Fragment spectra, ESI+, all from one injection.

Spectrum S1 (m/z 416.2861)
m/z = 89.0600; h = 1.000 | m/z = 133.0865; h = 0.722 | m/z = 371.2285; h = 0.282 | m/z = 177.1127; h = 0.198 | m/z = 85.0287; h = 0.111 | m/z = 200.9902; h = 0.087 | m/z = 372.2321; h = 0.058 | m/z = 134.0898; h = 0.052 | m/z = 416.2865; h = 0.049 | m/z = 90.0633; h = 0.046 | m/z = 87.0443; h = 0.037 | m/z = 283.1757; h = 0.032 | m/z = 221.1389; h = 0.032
Likely formula C18H38O9 ([M+NH4]+, ion C18H42NO9+). Confidence 0.83. tR 142 s.
Peak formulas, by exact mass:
- m/z 85.0287 C4H5O2+
- m/z 89.0600 C4H9O2+
- m/z 133.0865 C6H13O3+
- m/z 177.1127 C8H17O4+
- m/z 371.2285 C16H35O9+
- m/z 416.2865 C18H42NO9+ precursor
Candidates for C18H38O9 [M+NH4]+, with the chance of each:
- 3,6,9,12,15,18,21,24-octaoxahexacosan-1-ol, CCOCCOCCOCCOCCOCCOCCOCCOCCO: 41%
- not listed: 59%

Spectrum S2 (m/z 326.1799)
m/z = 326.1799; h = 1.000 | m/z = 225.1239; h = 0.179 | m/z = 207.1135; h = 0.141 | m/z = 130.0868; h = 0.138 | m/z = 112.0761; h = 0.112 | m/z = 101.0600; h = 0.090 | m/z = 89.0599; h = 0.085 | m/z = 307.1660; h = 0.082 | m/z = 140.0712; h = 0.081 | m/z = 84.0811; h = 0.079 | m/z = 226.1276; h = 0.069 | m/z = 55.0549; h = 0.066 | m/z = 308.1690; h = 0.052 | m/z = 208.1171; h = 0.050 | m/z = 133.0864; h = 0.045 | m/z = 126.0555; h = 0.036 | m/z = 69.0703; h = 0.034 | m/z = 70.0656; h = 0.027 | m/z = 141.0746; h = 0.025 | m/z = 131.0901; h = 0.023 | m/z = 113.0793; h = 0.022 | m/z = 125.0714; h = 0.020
Best ion formula, uncertain: C16H25N2O5+. What was isolated is the M+1 isotope of that ion. Confidence 0.62. tR 143 s.

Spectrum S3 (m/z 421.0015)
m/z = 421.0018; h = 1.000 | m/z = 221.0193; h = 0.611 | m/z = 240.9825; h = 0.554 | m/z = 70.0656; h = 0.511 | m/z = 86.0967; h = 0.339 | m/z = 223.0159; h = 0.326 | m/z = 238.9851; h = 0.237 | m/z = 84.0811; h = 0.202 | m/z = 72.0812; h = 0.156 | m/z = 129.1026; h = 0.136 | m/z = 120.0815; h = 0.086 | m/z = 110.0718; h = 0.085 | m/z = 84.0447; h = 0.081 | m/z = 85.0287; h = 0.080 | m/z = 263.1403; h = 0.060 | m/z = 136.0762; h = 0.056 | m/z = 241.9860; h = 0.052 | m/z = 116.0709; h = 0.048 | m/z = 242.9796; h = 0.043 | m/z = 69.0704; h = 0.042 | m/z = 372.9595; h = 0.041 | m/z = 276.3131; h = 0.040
By mass alone: 136.0762 C8H10NO+, 129.1026 C6H13N2O+, 120.0815 C8H10N+, 116.0709 C5H10NO2+, 110.0718 C5H8N3+, 86.0967 C5H12N+, 85.0287 C4H5O2+, 84.0811 C5H10N+, 84.0447 C4H6NO+, 72.0812 C4H10N+, 70.0656 C4H8N+, 69.0704 C5H9+. Commonly read as 86.0967 (leucine or isoleucine immonium), 84.0811 (lysine or pipecolate immonium), 70.0656 (proline immonium), though other structures fit. tR 144 s.

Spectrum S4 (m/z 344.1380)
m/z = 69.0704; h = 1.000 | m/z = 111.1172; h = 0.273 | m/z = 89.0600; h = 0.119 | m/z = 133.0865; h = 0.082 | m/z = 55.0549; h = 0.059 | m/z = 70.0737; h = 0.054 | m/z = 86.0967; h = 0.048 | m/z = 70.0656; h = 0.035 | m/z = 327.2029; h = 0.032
Ranked ion formulas (unconfirmed): C12H26NO8S+ 0.43. By mass alone: 133.0865 C6H13O3+, 111.1172 C8H15+, 89.0600 C4H9O2+, 69.0704 C5H9+, 55.0549 C4H7+. tR 145 s.

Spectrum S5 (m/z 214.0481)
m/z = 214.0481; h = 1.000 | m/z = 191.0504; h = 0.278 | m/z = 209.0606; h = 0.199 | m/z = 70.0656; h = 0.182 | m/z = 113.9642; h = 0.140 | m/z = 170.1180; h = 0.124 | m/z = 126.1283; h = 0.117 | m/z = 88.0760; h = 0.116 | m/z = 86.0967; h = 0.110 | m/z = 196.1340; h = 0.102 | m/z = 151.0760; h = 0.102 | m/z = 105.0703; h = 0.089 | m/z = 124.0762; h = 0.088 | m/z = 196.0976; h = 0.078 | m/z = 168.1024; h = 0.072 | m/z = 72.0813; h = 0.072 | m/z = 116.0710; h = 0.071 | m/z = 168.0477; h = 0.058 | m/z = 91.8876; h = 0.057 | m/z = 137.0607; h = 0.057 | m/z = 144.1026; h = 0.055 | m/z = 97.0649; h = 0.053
Best ion formula, uncertain: C10H9NNaO3+. Another ion of the same compound would help confirm this. Some main peaks are unassigned, so the spectrum may be mixed. tR 145 s.

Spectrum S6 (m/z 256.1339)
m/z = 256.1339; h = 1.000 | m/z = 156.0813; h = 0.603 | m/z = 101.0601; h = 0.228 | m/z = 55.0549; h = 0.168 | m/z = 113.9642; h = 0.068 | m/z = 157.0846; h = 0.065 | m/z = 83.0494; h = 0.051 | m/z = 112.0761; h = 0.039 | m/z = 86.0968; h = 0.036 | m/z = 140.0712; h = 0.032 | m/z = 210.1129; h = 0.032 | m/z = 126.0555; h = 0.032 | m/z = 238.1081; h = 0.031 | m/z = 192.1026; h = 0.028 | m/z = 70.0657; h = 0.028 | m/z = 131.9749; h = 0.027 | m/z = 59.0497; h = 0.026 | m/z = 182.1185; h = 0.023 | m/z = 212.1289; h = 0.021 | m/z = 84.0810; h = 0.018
Likely formula C16H18NO2 ([M]+, ion C16H18NO2+). Likely class: Pyridines and derivatives. Confidence 0.90. tR 146 s.
Peak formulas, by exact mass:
- m/z 55.0549 C4H7+
- m/z 59.0497 C3H7O+
- m/z 70.0657 C4H8N+
- m/z 83.0494 C5H7O+
- m/z 86.0968 C5H12N+
- m/z 101.0601 C5H9O2+
- m/z 112.0761 C6H10NO+
- m/z 126.0555 C6H8NO2+
- m/z 140.0712 C7H10NO2+
- m/z 156.0813 C11H10N+
- m/z 192.1026 C11H14NO2+
- m/z 256.1339 C16H18NO2+ precursor
Candidates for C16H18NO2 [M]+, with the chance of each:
- O=C(O)CCCC[n+]1ccc(-c2ccccc2)cc1 (in silico): 18%
- O=C(O)CCCC[n+]1cccc(-c2ccccc2)c1 (in silico): 3%
- not listed: 79%

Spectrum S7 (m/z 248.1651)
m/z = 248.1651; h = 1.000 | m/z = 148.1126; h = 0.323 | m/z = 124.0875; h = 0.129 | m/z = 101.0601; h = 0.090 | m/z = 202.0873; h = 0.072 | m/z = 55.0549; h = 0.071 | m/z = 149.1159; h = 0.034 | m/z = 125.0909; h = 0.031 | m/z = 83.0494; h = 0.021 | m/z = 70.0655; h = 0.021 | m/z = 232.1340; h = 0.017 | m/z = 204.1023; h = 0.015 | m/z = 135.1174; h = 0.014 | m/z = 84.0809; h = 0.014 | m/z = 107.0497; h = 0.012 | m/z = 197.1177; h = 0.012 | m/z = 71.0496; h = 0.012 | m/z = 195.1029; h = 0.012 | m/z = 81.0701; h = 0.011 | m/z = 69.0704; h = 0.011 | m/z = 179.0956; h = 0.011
Best ion formula, uncertain: C15H22NO2+. Confidence 0.70. tR 146 s.
Peak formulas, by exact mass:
- m/z 55.0549 C4H7+
- m/z 70.0655 C4H8N+
- m/z 83.0494 C5H7O+
- m/z 84.0809 C5H10N+
- m/z 101.0601 C5H9O2+
- m/z 135.1174 C10H15+
- m/z 148.1126 C10H14N+
- m/z 204.1023 C12H14NO2+
- m/z 232.1340 C14H18NO2+
- m/z 248.1651 C15H22NO2+ precursor

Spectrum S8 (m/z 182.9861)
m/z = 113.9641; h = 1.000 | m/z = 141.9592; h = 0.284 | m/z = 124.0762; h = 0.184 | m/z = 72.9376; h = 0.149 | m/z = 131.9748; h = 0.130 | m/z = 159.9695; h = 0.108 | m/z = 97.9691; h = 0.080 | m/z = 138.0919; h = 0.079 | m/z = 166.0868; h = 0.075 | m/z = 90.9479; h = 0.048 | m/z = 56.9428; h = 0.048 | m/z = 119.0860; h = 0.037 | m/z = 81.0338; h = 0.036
Reads as inorganic or metal-containing ion. Confidence 0.80. tR 146 s.

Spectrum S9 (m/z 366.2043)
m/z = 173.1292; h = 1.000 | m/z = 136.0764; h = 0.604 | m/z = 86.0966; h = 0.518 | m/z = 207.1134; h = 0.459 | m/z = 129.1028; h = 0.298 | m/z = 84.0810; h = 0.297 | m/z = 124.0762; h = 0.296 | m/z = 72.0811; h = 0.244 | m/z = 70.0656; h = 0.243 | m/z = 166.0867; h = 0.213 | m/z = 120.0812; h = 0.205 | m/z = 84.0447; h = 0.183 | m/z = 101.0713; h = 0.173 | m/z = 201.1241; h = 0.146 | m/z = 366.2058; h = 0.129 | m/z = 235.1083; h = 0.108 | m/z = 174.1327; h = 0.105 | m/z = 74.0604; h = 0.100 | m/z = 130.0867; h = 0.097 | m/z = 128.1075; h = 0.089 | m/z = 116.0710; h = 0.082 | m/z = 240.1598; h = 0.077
Tentatively Thr-Val-Phe, CC(C)C(NC(=O)C(N)C(C)O)C(=O)NC(Cc1ccccc1)C(=O)O or a related isomer (C18H27N3O5, [M+H]+). Likely class: Polypeptides. Confidence 0.57. tR 147 s.
Peak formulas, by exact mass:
- m/z 70.0656 C4H8N+
- m/z 72.0811 C4H10N+
- m/z 74.0604 C3H8NO+
- m/z 84.0447 C4H6NO+
- m/z 84.0810 C5H10N+
- m/z 86.0966 C5H12N+
- m/z 101.0713 C4H9N2O+
- m/z 116.0710 C5H10NO2+
- m/z 120.0812 C8H10N+
- m/z 124.0762 C7H10NO+
- m/z 128.1075 C7H14NO+
- m/z 129.1028 C6H13N2O+
- m/z 130.0867 C6H12NO2+
- m/z 136.0764 C8H10NO+
- m/z 166.0867 C9H12NO2+
- m/z 173.1292 C8H17N2O2+
- m/z 201.1241 C9H17N2O3+
- m/z 207.1134 C11H15N2O2+
- m/z 235.1083 C12H15N2O3+
- m/z 240.1598 C13H22NO3+
- m/z 366.2058 C18H28N3O5+ precursor
Candidates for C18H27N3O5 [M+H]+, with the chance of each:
- Thr-Val-Phe, CC(C)C(NC(=O)C(N)C(C)O)C(=O)NC(Cc1ccccc1)C(=O)O: 57%
- Val-Thr-Phe, CC(C)C(N)C(=O)NC(C(=O)NC(Cc1ccccc1)C(=O)O)C(C)O: 3%
- not listed: 40%

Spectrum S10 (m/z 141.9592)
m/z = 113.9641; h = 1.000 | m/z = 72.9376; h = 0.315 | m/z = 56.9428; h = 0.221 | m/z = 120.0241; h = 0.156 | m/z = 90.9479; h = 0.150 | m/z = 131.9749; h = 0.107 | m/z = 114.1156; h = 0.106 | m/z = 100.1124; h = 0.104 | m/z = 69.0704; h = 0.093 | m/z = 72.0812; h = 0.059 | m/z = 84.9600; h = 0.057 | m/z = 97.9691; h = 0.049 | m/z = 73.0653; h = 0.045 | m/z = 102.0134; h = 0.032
Reads as inorganic or metal-containing ion. Confidence 0.80. tR 147 s.

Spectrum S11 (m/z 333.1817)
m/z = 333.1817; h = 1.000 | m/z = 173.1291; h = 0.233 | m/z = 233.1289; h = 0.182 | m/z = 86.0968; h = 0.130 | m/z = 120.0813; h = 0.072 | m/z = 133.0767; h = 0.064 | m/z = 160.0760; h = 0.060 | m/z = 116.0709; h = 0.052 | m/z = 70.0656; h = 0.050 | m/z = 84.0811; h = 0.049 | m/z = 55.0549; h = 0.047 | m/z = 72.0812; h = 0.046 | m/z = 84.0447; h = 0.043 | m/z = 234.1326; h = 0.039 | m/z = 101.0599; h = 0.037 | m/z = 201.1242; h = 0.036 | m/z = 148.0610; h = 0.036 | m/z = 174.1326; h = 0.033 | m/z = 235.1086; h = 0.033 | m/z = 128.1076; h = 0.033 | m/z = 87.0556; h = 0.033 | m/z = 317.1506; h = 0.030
Ranked ion formulas (unconfirmed): C18H25N2O4+ 0.75. If right, neutral C18H24N2O4, [M+H]+. Under C18H25N2O4+: fragments: 317.1506 C17H21N2O4+, 235.1086 C12H15N2O3+, 233.1289 C13H17N2O2+, 201.1242 C9H17N2O3+, 173.1291 C8H17N2O2+, 160.0760 C10H10NO+, 148.0610 C5H10NO4+, 133.0767 C8H9N2+, 128.1076 C7H14NO+, 120.0813 C8H10N+, 116.0709 C5H10NO2+, 101.0599 C5H9O2+, 87.0556 C3H7N2O+, 86.0968 C5H12N+, 84.0811 C5H10N+, 84.0447 C4H6NO+, 72.0812 C4H10N+, 70.0656 C4H8N+, 55.0549 C4H7+. tR 147 s.

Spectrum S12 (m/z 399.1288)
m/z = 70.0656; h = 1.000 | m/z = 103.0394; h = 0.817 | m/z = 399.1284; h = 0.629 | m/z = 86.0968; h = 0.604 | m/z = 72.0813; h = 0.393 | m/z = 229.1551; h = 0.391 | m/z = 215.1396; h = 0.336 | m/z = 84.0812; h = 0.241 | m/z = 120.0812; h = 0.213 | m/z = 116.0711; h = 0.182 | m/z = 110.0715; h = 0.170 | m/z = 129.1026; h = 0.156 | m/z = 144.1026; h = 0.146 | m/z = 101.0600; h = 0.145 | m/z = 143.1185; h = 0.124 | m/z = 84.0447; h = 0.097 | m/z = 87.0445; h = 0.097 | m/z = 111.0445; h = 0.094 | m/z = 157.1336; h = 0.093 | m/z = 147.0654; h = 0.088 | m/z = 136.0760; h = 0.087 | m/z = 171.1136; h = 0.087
Likely Riboflavin, Cc1cc2nc3c(=O)[nH]c(=O)nc-3n(CC(O)C(O)C(O)CO)c2cc1C (C17H20N4O6, [M+Na]+). Another ion of the same compound would help confirm this. Confidence 0.76. tR 147 s.
Peak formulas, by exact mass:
- m/z 70.0656 C4H8N+
- m/z 72.0813 C4H10N+
- m/z 84.0447 C4H6NO+
- m/z 84.0812 C5H10N+
- m/z 86.0968 C5H12N+
- m/z 87.0445 C4H7O2+
- m/z 101.0600 C5H9O2+
- m/z 103.0394 C4H7O3+
- m/z 110.0715 C5H8N3+
- m/z 111.0445 C6H7O2+
- m/z 116.0711 C5H10NO2+
- m/z 120.0812 C8H10N+
- m/z 129.1026 C6H13N2O+
- m/z 136.0760 C8H10NO+
- m/z 143.1185 C7H15N2O+
- m/z 144.1026 C7H14NO2+
- m/z 171.1136 C8H15N2O2+
- m/z 399.1284 C17H20N4NaO6+ precursor

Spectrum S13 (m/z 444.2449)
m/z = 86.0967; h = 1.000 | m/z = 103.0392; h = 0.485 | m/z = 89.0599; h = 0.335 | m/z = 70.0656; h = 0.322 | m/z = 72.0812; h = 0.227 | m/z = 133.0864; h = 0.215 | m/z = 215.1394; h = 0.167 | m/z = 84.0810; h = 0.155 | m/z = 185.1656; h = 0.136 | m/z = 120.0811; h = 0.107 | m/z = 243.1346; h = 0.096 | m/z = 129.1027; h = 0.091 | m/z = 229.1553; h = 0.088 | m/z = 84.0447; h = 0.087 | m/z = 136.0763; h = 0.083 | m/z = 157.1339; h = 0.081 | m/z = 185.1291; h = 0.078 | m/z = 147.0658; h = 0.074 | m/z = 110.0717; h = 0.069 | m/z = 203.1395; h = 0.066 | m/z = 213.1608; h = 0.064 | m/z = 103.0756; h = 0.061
Best ion formula, uncertain: C18H38NO11+. A better scan would help confirm this. Confidence 0.81. tR 148 s.
Peak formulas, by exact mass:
- m/z 89.0599 C4H9O2+
- m/z 103.0392 C4H7O3+
- m/z 103.0756 C5H11O2+
- m/z 133.0864 C6H13O3+
- m/z 147.0658 C6H11O4+

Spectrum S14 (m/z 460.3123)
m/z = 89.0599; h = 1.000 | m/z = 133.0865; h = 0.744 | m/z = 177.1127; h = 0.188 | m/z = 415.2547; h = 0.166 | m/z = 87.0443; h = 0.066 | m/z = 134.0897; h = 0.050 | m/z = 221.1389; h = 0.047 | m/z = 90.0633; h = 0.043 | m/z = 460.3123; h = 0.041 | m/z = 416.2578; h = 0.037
Tentatively PEG-10EO, CCOCCOCCOCCOCCOCCOCCOCCOCCOCCO (C20H42O10, [M+NH4]+). Likely class: Organooxygen compounds. Confidence 0.55. tR 149 s.
Peak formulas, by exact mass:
- m/z 87.0443 C4H7O2+
- m/z 89.0599 C4H9O2+
- m/z 133.0865 C6H13O3+
- m/z 177.1127 C8H17O4+
- m/z 221.1389 C10H21O5+
- m/z 415.2547 C18H39O10+
- m/z 460.3123 C20H46NO10+ precursor
Candidates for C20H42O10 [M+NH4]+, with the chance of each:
- PEG-10EO, CCOCCOCCOCCOCCOCCOCCOCCOCCOCCO: 55%
- not listed: 45%

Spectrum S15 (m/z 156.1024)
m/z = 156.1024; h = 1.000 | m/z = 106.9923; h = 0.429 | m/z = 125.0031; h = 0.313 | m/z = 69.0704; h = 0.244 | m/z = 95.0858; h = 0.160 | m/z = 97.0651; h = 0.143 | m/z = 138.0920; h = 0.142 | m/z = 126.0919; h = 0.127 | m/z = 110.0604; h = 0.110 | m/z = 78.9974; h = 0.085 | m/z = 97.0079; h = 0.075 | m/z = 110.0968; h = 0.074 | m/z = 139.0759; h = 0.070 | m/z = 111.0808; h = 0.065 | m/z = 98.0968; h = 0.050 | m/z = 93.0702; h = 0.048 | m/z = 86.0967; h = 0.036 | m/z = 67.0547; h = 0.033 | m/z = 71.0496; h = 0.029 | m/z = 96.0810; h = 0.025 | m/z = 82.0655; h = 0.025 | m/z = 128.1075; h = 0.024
Likely formula C8H13NO2 ([M+H]+, ion C8H14NO2+). Confidence 0.80. tR 151 s.
Peak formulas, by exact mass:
- m/z 67.0547 C5H7+
- m/z 69.0704 C5H9+
- m/z 71.0496 C4H7O+
- m/z 82.0655 C5H8N+
- m/z 86.0967 C5H12N+
- m/z 93.0702 C7H9+
- m/z 95.0858 C7H11+
- m/z 96.0810 C6H10N+
- m/z 97.0651 C6H9O+
- m/z 98.0968 C6H12N+
- m/z 110.0604 C6H8NO+
- m/z 110.0968 C7H12N+
- m/z 111.0808 C7H11O+
- m/z 126.0919 C7H12NO+
- m/z 128.1075 C7H14NO+
- m/z 138.0920 C8H12NO+
- m/z 139.0759 C8H11O2+
- m/z 156.1024 C8H14NO2+ precursor

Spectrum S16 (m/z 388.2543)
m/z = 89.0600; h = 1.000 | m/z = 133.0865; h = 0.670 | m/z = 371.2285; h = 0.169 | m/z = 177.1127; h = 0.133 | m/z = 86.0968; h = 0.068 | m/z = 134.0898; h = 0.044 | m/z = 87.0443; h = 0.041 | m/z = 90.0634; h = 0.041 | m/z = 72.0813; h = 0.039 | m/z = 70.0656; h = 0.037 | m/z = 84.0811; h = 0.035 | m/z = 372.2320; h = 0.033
Likely Octaethylene glycol, OCCOCCOCCOCCOCCOCCOCCOCCO (C16H34O9, [M+NH4]+). Likely class: Organooxygen compounds. Confidence 0.89. tR 152 s.
Peak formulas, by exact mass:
- m/z 87.0443 C4H7O2+
- m/z 89.0600 C4H9O2+ (*CCOCCO)
- m/z 133.0865 C6H13O3+ (*CCOCCOCCO)
- m/z 177.1127 C8H17O4+ (*CCOCCOCCOCCO)
- m/z 371.2285 C16H35O9+
Candidates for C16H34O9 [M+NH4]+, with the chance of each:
- Octaethylene glycol, OCCOCCOCCOCCOCCOCCOCCOCCO: 89%
- not listed: 11%

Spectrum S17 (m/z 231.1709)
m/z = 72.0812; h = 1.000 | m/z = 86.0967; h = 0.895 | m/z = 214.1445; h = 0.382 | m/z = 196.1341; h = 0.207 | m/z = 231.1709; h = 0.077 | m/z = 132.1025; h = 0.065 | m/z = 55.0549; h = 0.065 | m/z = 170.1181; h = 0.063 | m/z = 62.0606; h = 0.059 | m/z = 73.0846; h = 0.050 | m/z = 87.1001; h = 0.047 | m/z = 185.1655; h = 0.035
Likely formula C11H22N2O3 ([M+H]+, ion C11H23N2O3+). Likely class: Carboxylic acids and derivatives. Confidence 1.00. tR 152 s.
Peak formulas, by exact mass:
- m/z 55.0549 C4H7+
- m/z 62.0606 C2H8NO+
- m/z 72.0812 C4H10N+
- m/z 86.0967 C5H12N+
- m/z 132.1025 C6H14NO2+
- m/z 170.1181 C9H16NO2+
- m/z 196.1341 C11H18NO2+
- m/z 214.1445 C11H20NO3+
- m/z 231.1709 C11H23N2O3+ precursor
Candidates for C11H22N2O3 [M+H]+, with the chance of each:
- Valylleucine, CC(C)CC(NC(=O)C(N)C(C)C)C(=O)O: 17%
- ValylIsoleucine, CCC(C)C(NC(=O)C(N)C(C)C)C(=O)O: 11%
- not listed: 72%

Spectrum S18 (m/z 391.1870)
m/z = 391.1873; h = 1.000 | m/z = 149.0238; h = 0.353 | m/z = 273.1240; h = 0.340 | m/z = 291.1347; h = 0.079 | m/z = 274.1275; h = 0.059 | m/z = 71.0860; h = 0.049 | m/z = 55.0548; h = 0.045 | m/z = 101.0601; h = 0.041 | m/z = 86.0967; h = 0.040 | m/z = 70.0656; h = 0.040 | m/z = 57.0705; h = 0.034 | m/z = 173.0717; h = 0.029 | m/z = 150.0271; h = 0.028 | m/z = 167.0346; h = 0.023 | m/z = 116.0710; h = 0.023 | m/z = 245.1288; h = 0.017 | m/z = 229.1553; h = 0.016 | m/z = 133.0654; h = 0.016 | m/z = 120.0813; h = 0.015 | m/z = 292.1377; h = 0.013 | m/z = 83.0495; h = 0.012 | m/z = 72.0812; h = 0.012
Ranked ion formulas (unconfirmed): C20H27N2O6+ 0.61. Under C20H27N2O6+: assigned ions: 291.1347 C15H19N2O4+, 273.1240 C15H17N2O3+, 245.1288 C14H17N2O2+, 229.1553 C11H21N2O3+, 173.0717 C10H9N2O+, 167.0346 C8H7O4+, 149.0238 C8H5O3+, 133.0654 C9H9O+, 120.0813 C8H10N+, 116.0710 C5H10NO2+, 101.0601 C5H9O2+, 86.0967 C5H12N+, 71.0860 C5H11+, 70.0656 C4H8N+, 57.0705 C4H9+, 55.0548 C4H7+. tR 152 s.

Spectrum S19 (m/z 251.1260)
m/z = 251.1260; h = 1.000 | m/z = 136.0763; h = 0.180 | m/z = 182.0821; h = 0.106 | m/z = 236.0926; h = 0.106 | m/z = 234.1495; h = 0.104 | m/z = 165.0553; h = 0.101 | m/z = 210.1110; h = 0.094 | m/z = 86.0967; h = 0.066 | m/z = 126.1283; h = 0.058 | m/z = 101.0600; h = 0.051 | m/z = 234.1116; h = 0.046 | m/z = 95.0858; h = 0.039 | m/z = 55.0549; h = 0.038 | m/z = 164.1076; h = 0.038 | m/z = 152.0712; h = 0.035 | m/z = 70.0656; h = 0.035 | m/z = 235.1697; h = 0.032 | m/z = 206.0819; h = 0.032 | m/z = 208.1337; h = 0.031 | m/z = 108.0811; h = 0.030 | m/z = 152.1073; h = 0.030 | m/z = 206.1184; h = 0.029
By mass alone: 108.0811 C7H10N+, 101.0600 C5H9O2+, 95.0858 C7H11+, 86.0967 C5H12N+, 70.0656 C4H8N+, 55.0549 C4H7+. Commonly read as 86.0967 (leucine or isoleucine immonium), 70.0656 (proline immonium), though other structures fit. tR 153 s.

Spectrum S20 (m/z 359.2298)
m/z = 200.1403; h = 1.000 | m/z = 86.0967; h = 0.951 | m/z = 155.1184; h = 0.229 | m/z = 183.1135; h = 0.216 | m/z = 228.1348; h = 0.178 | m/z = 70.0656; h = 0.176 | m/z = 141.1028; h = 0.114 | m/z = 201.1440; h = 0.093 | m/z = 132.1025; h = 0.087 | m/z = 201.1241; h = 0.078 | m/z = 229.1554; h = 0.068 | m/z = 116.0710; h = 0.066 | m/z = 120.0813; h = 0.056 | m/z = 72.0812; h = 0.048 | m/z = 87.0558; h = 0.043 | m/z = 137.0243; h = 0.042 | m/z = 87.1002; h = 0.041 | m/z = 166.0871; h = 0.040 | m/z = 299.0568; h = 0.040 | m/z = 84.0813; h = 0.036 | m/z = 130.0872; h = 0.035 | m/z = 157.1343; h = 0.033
Tentatively Asn-Leu-Ile, CCC(C)C(NC(=O)C(CC(C)C)NC(=O)C(N)CC(N)=O)C(=O)O or a related isomer (C16H30N4O5, [M+H]+). Likely class: Polypeptides. Confidence 0.52. tR 153 s.
Peak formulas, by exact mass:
- m/z 70.0656 C4H8N+
- m/z 72.0812 C4H10N+
- m/z 86.0967 C5H12N+
- m/z 87.0558 C3H7N2O+
- m/z 116.0710 C5H10NO2+
- m/z 120.0813 C8H10N+
- m/z 132.1025 C6H14NO2+
- m/z 137.0243 C7H5O3+
- m/z 141.1028 C7H13N2O+
- m/z 155.1184 C8H15N2O+
- m/z 166.0871 C9H12NO2+
- m/z 183.1135 C9H15N2O2+
- m/z 200.1403 C9H18N3O2+
- m/z 201.1241 C9H17N2O3+
- m/z 228.1348 C10H18N3O3+
- m/z 229.1554 C11H21N2O3+

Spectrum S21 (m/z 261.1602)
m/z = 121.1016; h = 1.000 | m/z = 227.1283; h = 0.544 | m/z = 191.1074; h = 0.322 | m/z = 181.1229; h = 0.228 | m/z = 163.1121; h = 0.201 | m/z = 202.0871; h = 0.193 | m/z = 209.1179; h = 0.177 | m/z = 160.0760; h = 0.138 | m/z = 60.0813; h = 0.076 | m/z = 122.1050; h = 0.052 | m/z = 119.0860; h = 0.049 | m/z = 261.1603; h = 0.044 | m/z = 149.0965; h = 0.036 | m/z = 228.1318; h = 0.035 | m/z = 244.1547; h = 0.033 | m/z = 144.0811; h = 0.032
Best ion formula, uncertain: C15H21N2O2+. Another ion of the same compound would help confirm this. Confidence 0.72. tR 153 s.
Peak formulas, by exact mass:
- m/z 60.0813 C3H10N+
- m/z 119.0860 C9H11+
- m/z 121.1016 C9H13+
- m/z 160.0760 C10H10NO+
- m/z 163.1121 C11H15O+
- m/z 181.1229 C11H17O2+
- m/z 191.1074 C12H15O2+
- m/z 202.0871 C12H12NO2+
- m/z 261.1603 C15H21N2O2+ precursor

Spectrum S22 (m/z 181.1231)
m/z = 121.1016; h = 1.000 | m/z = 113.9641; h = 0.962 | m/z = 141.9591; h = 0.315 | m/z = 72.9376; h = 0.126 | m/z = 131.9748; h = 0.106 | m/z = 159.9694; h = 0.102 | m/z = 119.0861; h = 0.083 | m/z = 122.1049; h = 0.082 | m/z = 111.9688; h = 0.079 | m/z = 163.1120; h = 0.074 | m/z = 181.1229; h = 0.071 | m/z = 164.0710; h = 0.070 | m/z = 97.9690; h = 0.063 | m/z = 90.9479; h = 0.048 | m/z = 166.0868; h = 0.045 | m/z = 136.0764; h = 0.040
Likely formula C11H16O2 ([M+H]+, ion C11H17O2+). Some main peaks are unassigned, so the spectrum may be mixed. tR 154 s.

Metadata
Sample origin: Homo sapiens
Instrument: Q Exactive
Sample metadata: material: feces; method: Q Exactive, C18 reverse phase, positive mode; treatment: vegan diet; material form: aqueous; extract: methanol-water (1:1)
Study: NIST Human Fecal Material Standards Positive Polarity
